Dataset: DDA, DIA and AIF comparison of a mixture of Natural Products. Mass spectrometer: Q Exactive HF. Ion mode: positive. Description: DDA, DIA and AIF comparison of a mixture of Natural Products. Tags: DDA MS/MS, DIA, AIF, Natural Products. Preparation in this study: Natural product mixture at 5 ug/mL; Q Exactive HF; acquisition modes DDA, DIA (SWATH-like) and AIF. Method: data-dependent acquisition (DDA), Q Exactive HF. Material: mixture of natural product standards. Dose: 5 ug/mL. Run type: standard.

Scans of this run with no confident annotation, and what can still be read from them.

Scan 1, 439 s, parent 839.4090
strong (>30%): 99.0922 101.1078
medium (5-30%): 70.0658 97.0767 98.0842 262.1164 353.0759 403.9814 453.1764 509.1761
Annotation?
Tentatively COC1C=COC2(C)Oc3c(C)c(O)c4c(O)c(c(C=NN5CCN(C)CC5)c(O)c4c3C2=O)NC(=O)C(C)=CC=CC(CO)C(O)C(C)C(O)C(C)C(OC(C)=O)C1C or a related isomer (C43H58N4O13, [M+H]+).
Structure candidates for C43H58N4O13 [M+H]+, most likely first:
  COC1C=COC2(C)Oc3c(C)c(O)c4c(O)c(c(C=NN5CCN(C)CC5)c(O)c4c3C2=O)NC(=O)C(C)=CC=CC(C)(O)C(O)C(C)C(O)C(C)C(OC(C)=O)C1C (9%)
  COC1C=COC2(C)Oc3c(C)c(O)c4c(O)c(c(C=NN5CCN(C)CC5)c(O)c4c3C2=O)NC(=O)C2(C)OC2C=CC(C)C(O)C(C)C(O)C(C)C(OC(C)=O)C1C (7%)
  COC1C=COC2(C)Oc3c(C)c(O)c4c(O)c(c(C=NN5CCN(C)CC5)c(O)c4c3C2=O)NC(=O)C(C)=CC2OC2C(C)C(O)C(C)C(O)C(C)C(OC(C)=O)C1C (6%)
  COC1C=COC2(C)Oc3c(C)c(O)c4c(O)c(c(C=NN5CCN(C)CC5)c(O)c4c3C2=O)NC(=O)C(C)=CC=CC(CO)C(O)C(C)C(O)C(C)C(OC(C)=O)C1C (5%)
  COC1C=COC2(C)Oc3c(C)c(O)c4c(O)c(c(C=NN5CCN(C)CC5)c(O)c4c3C2=O)NC(=O)C(C)=CC=CC(C)C(O)C(C)C(O)C(C)C(OC(C)=O)C1(C)O (5%)
  other (68%)
Peak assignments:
  70.0658 C4H8N+
  97.0767 C5H9N2+
  99.0922 C5H11N2+
  101.1078 C5H13N2+
  353.0759 C15H15NO9+•
  509.1761 C23H29N2O11+

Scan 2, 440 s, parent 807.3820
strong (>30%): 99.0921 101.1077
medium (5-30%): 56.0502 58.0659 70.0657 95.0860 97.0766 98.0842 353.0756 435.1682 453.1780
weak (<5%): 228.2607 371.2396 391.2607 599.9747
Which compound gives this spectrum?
Tentatively COC1C=COC2(C)Oc3c4c(O)c5c(O)c(c(C=NN6CCN(C)CC6)c(O)c5c3C2=O)NC(=O)C(C)=CC=CC(C)C(O)C(C)C(O)C(C)C(OC(C)=O)C41C or a related isomer (C42H54N4O12, [M+H]+). Likely class: Naphthofurans.
Structure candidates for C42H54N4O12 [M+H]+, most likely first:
  CC(=O)OC1C(C)C(O)C=COC2(C)Oc3c(C)c(O)c4c(c3C2=O)C(=O)C(C=NN2CCN(C)CC2)=C(NC(=O)C(C)=CC=CC(C)C(O)C(C)C(O)C1C)C4=O (in silico) (9%)
  COC1C=COC2(C)Oc3c4c(O)c5c(O)c(c(C=NN6CCN(C)CC6)c(O)c5c3C2=O)NC(=O)C(C)=CC=CC(C)C(O)C(C)C(O)C(C)C(OC(C)=O)C41C (6%)
  COC1C=COC2(C)Oc3c(C)c(O)c4c(c3C2=O)C(=O)c2c(NN3CCN(C)CC3)c(c(=O)[nH]c2=C4O)=CC=CC(C)C(O)C(C)C(O)C(C)C(OC(C)=O)C1C (4%)
  other (81%)
Peak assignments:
  56.0502 C3H6N+
  58.0659 C3H8N+
  70.0657 C4H8N+
  95.0860 C7H11+
  97.0766 C5H9N2+
  99.0921 C5H11N2+
  101.1077 C5H13N2+
  353.0756 C15H15NO9+•
  371.2396 C15H35N2O8+
  391.2607 C22H35N2O4+
  453.1780 C23H25N4O6+

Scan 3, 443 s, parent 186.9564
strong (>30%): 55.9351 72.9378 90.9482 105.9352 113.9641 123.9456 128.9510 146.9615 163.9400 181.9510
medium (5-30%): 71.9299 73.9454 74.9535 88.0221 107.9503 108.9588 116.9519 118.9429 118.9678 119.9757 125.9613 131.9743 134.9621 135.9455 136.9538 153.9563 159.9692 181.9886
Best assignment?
Likely inorganic or metal-containing ion.

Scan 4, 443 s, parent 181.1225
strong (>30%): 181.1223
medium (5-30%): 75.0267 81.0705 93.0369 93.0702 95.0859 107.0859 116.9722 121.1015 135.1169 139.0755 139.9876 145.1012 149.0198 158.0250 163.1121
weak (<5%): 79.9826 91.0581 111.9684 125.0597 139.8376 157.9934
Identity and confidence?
Likely Dihydroactinidiolide, CC1(C)CCCC2(C)OC(=O)C=C12 (C11H16O2, [M+H]+). Likely class: Benzofurans.
Structure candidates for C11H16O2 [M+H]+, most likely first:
  Dihydroactinidiolide, CC1(C)CCCC2(C)OC(=O)C=C12 (83%)
  other (17%)
Peak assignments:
  81.0705 C6H9+
  93.0702 C7H9+ loss of C4H8O2
  95.0859 C7H11+ loss of C4H6O2
  107.0859 C8H11+ loss of C3H6O2
  121.1015 C9H13+ loss of C2H4O2
  125.0597 C7H9O2+ loss of C4H8
  135.1169 C10H15+ loss of CH2O2
  139.0755 C8H11O2+ loss of C3H6
  145.1012 C11H13+ loss of 2 H2O
  163.1121 C11H15O+ loss of H2O
  181.1223 C11H17O2+ precursor

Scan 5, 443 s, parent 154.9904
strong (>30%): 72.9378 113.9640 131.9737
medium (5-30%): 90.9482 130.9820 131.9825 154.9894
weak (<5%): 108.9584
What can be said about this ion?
Likely inorganic or metal-containing ion.

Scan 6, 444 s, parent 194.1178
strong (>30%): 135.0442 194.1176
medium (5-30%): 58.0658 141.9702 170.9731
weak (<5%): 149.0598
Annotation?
[M]+ of C11H16NO2; best candidate, uncertain: (4-carboxyphenyl)methyl-trimethylazanium, C[N+](C)(C)Cc1ccc(C(=O)O)cc1.
Structure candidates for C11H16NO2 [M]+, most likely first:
  (4-carboxyphenyl)methyl-trimethylazanium, C[N+](C)(C)Cc1ccc(C(=O)O)cc1 (56%)
  (3-carboxyphenyl)methyl-trimethylazanium, C[N+](C)(C)Cc1cccc(C(=O)O)c1 (6%)
  other (38%)
Peak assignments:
  58.0658 C3H8N+
  135.0442 C8H7O2+ loss of C3H9N
  149.0598 C9H9O2+ loss of C2H7N
  194.1176 C11H16NO2+ precursor

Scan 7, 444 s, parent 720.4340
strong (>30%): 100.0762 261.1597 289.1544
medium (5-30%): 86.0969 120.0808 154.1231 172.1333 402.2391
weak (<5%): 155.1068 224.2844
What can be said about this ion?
Likely Carfilzomib, CC(C)CC(NC(=O)C(CCc1ccccc1)NC(=O)CN1CCOCC1)C(=O)NC(Cc1ccccc1)C(=O)NC(CC(C)C)C(=O)C1(C)CO1 or a close isomer (C40H57N5O7, [M+H]+). Likely class: Polypeptides.
Structure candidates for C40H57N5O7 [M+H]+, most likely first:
  Carfilzomib, CC(C)CC(NC(=O)C(CCc1ccccc1)NC(=O)CN1CCOCC1)C(=O)NC(Cc1ccccc1)C(=O)NC(CC(C)C)C(=O)C1(C)CO1 (80%)
  other (20%)
Peak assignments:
  86.0969 C5H12N+
  100.0762 C5H10NO+
  120.0808 C8H10N+
  154.1231 C9H16NO+
  155.1068 C9H15O2+
  172.1333 C9H18NO2+
  261.1597 C15H21N2O2+
  289.1544 C16H21N2O3+
  402.2391 C22H32N3O4+

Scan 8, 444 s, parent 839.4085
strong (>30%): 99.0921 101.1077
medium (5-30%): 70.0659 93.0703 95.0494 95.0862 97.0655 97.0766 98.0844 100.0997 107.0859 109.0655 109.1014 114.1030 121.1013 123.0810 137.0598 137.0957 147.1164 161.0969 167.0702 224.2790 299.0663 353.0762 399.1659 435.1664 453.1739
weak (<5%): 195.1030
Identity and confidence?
Tentatively COC1C=COC2(C)Oc3c(C)c(O)c4c(O)c(c(C=NN5CCN(C)CC5)c(O)c4c3C2=O)NC(=O)C(C)=CC=CC(CO)C(O)C(C)C(O)C(C)C(OC(C)=O)C1C or a related isomer (C43H58N4O13, [M+H]+).
Structure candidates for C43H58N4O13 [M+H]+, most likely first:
  COC1C=COC2(C)Oc3c(C)c(O)c4c(O)c(c(C=NN5CCN(C)CC5)c(O)c4c3C2=O)NC(=O)C(C)=CC=CC(C)(O)C(O)C(C)C(O)C(C)C(OC(C)=O)C1C (9%)
  COC1C=COC2(C)Oc3c(C)c(O)c4c(O)c(c(C=NN5CCN(C)CC5)c(O)c4c3C2=O)NC(=O)C2(C)OC2C=CC(C)C(O)C(C)C(O)C(C)C(OC(C)=O)C1C (7%)
  COC1C=COC2(C)Oc3c(C)c(O)c4c(O)c(c(C=NN5CCN(C)CC5)c(O)c4c3C2=O)NC(=O)C(C)=CC2OC2C(C)C(O)C(C)C(O)C(C)C(OC(C)=O)C1C (6%)
  COC1C=COC2(C)Oc3c(C)c(O)c4c(O)c(c(C=NN5CCN(C)CC5)c(O)c4c3C2=O)NC(=O)C(C)=CC=CC(CO)C(O)C(C)C(O)C(C)C(OC(C)=O)C1C (5%)
  COC1C=COC2(C)Oc3c(C)c(O)c4c(O)c(c(C=NN5CCN(C)CC5)c(O)c4c3C2=O)NC(=O)C(C)=CC=CC(C)C(O)C(C)C(O)C(C)C(OC(C)=O)C1(C)O (5%)
  other (68%)
Peak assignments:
  70.0659 C4H8N+
  93.0703 C7H9+
  95.0494 C6H7O+
  95.0862 C7H11+
  97.0655 C6H9O+
  97.0766 C5H9N2+
  99.0921 C5H11N2+
  101.1077 C5H13N2+
  107.0859 C8H11+
  109.0655 C7H9O+
  109.1014 C8H13+
  114.1030 C5H12N3+
  121.1013 C9H13+
  123.0810 C8H11O+
  137.0598 C8H9O2+
  137.0957 C9H13O+
  147.1164 C11H15+
  161.0969 C11H13O+
  167.0702 C9H11O3+
  299.0663 C15H11N2O5+
  353.0762 C18H13N2O6+

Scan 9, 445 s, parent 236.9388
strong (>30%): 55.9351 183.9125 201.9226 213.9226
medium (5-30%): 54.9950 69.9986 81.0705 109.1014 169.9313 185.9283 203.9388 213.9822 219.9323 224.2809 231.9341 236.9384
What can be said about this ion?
Likely inorganic or metal-containing ion.

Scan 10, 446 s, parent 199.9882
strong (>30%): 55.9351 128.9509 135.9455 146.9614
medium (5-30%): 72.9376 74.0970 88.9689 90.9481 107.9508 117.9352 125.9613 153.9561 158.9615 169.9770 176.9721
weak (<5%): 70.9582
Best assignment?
Likely inorganic or metal-containing ion.

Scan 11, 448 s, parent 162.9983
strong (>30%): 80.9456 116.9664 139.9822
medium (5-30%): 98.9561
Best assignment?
Likely inorganic or metal-containing ion.

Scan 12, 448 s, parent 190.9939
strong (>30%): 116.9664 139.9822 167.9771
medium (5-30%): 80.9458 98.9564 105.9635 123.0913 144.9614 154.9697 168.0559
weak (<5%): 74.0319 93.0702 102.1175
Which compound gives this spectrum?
Likely inorganic or metal-containing ion.

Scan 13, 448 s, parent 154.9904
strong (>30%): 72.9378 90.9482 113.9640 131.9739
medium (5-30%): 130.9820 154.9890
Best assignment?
Likely inorganic or metal-containing ion.

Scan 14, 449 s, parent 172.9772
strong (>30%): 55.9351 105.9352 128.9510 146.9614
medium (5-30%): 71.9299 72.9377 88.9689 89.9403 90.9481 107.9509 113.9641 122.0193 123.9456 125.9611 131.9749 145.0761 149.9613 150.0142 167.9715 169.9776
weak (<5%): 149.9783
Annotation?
Likely inorganic or metal-containing ion.

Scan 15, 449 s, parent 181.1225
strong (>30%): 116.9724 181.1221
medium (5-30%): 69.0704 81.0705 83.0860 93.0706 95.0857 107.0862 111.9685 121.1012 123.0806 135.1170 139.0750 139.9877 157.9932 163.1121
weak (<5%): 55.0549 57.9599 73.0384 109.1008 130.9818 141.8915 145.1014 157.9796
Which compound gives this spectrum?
Likely Dihydroactinidiolide, CC1(C)CCCC2(C)OC(=O)C=C12 (C11H16O2, [M+H]+). Likely class: Benzofurans.
Structure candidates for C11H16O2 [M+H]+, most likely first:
  Dihydroactinidiolide, CC1(C)CCCC2(C)OC(=O)C=C12 (83%)
  other (17%)
Peak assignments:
  55.0549 C4H7+
  69.0704 C5H9+
  81.0705 C6H9+
  83.0860 C6H11+ loss of C5H6O2
  93.0706 C7H9+ loss of C4H8O2
  95.0857 C7H11+ loss of C4H6O2
  107.0862 C8H11+ loss of C3H6O2
  109.1008 C8H13+ loss of C3H4O2
  121.1012 C9H13+ loss of C2H4O2
  123.0806 C8H11O+ loss of C3H6O
  135.1170 C10H15+ loss of CH2O2
  139.0750 C8H11O2+ loss of C3H6
  145.1014 C11H13+ loss of 2 H2O
  163.1121 C11H15O+ loss of H2O
  181.1221 C11H17O2+ precursor

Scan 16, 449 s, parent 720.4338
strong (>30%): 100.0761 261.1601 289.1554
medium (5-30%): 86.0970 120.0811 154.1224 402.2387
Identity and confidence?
Likely Carfilzomib, CC(C)CC(NC(=O)C(CCc1ccccc1)NC(=O)CN1CCOCC1)C(=O)NC(Cc1ccccc1)C(=O)NC(CC(C)C)C(=O)C1(C)CO1 or a close isomer (C40H57N5O7, [M+H]+). Likely class: Polypeptides.
Structure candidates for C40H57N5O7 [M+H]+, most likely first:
  Carfilzomib, CC(C)CC(NC(=O)C(CCc1ccccc1)NC(=O)CN1CCOCC1)C(=O)NC(Cc1ccccc1)C(=O)NC(CC(C)C)C(=O)C1(C)CO1 (80%)
  other (20%)
Peak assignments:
  86.0970 C5H12N+
  100.0761 C5H10NO+
  120.0811 C8H10N+
  154.1224 C9H16NO+
  261.1601 C15H21N2O2+
  289.1554 C16H21N2O3+
  402.2387 C22H32N3O4+

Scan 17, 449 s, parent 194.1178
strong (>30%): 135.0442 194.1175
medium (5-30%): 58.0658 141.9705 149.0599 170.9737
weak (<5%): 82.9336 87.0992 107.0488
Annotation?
[M]+ of C11H16NO2; best candidate, uncertain: (4-carboxyphenyl)methyl-trimethylazanium, C[N+](C)(C)Cc1ccc(C(=O)O)cc1.
Structure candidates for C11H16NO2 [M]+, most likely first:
  (4-carboxyphenyl)methyl-trimethylazanium, C[N+](C)(C)Cc1ccc(C(=O)O)cc1 (56%)
  (3-carboxyphenyl)methyl-trimethylazanium, C[N+](C)(C)Cc1cccc(C(=O)O)c1 (6%)
  other (38%)
Peak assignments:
  58.0658 C3H8N+
  107.0488 C7H7O+ loss of C4H9NO
  135.0442 C8H7O2+ loss of C3H9N
  149.0599 C9H9O2+ loss of C2H7N
  194.1175 C11H16NO2+ precursor

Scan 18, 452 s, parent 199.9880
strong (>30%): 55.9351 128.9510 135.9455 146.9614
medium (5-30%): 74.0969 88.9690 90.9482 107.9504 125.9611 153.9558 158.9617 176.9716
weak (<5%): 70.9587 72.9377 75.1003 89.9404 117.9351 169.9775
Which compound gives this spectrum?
Likely inorganic or metal-containing ion.

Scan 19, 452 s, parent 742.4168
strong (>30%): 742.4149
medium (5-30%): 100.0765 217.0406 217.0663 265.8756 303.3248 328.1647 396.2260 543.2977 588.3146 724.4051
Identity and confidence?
Tentatively Carfilzomib, CC(C)CC(NC(=O)C(CCc1ccccc1)NC(=O)CN1CCOCC1)C(=O)NC(Cc1ccccc1)C(=O)NC(CC(C)C)C(=O)C1(C)CO1 or a related isomer (C40H57N5O7, [M+Na]+). Likely class: Polypeptides.
Structure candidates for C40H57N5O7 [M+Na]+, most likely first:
  Carfilzomib, CC(C)CC(NC(=O)C(CCc1ccccc1)NC(=O)CN1CCOCC1)C(=O)NC(Cc1ccccc1)C(=O)NC(CC(C)C)C(=O)C1(C)CO1 (51%)
  other (49%)
Peak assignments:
  100.0765 C5H10NO+
  543.2977 C32H39N4O4+
  588.3146 C31H43N5NaO5+
  724.4051 C40H55N5NaO6+ loss of H2O
  742.4149 C40H57N5NaO7+ precursor
